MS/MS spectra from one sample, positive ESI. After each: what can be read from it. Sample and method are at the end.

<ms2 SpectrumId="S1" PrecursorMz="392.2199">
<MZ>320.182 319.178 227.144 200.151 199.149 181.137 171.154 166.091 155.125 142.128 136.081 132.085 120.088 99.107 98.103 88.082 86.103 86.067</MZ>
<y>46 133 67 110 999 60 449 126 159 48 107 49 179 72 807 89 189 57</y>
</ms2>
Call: Tentative composition C20H30N3O5+. This scan alone may not settle the call. Much of the strong signal is not assigned to this ion. Eluted at 3.4 min.

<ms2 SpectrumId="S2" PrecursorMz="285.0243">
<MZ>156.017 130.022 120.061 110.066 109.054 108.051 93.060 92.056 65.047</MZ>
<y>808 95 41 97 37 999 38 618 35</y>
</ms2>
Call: Tentative composition C10H10ClN4O2S+. This scan alone may not settle the call. Much of the strong signal is not assigned to this ion. Eluted at 3.4 min.

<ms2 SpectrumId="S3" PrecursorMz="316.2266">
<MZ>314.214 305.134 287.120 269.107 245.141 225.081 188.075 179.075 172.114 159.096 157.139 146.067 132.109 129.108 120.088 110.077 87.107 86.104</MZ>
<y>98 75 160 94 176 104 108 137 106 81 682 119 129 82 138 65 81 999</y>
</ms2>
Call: Tentative composition C15H30N3O4+. Much of the strong signal is not assigned to this ion. Eluted at 3.4 min.

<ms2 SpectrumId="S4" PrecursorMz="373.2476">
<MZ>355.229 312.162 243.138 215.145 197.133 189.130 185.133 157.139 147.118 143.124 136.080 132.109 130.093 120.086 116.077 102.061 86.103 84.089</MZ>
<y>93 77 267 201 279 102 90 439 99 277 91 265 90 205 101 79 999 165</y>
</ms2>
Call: The ion is C17H33N4O5+. This scan alone may not settle the call. Much of the strong signal is not assigned to this ion. Eluted at 3.4 min.

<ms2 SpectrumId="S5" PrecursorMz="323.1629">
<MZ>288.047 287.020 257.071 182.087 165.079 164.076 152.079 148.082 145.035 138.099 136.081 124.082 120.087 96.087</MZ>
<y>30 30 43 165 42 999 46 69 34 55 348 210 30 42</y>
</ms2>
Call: Tentative composition C16H23N2O5+. Much of the strong signal is not assigned to this ion. Eluted at 3.5 min.

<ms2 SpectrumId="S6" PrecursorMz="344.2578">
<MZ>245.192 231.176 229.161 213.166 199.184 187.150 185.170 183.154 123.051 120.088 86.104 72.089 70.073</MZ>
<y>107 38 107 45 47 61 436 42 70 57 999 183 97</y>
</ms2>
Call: Likely formula C17H33N3O4 ([M+H]+, ion C17H34N3O4+). Much of the strong signal is not assigned to this ion. Eluted at 3.4 min.

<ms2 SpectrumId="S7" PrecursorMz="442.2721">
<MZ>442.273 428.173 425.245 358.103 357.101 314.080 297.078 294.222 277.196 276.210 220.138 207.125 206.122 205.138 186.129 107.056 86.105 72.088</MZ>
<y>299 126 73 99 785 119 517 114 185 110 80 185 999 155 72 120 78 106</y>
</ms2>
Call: Tentative composition C25H36N3O4+. This scan alone may not settle the call. Much of the strong signal is not assigned to this ion. Eluted at 3.4 min.

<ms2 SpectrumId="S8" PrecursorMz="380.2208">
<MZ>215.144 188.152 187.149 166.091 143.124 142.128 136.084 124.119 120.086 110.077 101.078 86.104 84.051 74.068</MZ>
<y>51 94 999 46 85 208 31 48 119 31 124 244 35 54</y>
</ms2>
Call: Likely formula C19H29N3O5 ([M+H]+, ion C19H30N3O5+). Likely class: Polypeptides. Confidence 0.91. Eluted at 3.5 min.
Candidates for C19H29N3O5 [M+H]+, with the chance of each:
  Thr-Leu-Phe, CC(C)CC(NC(=O)C(N)C(C)O)C(=O)NC(Cc1ccccc1)C(=O)O, p=12%
  Thr-Ile-Phe, CCC(C)C(NC(=O)C(N)C(C)O)C(=O)NC(Cc1ccccc1)C(=O)O, p=11%
  something else, p=77%

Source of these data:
Organism or sample type: Mus musculus
Instrument: impact
Run details: method: LC-MS C18 positive ESI, maXis Impact; extract: 50% methanol; time: day 64 post-infection; infection phase: post; health: Chagas disease (infected); material: feces; treatment: Trypanosoma cruzi infection (CL+Luc); latitude and longitude as deposited: 32.84 N, 117.26 W
Repository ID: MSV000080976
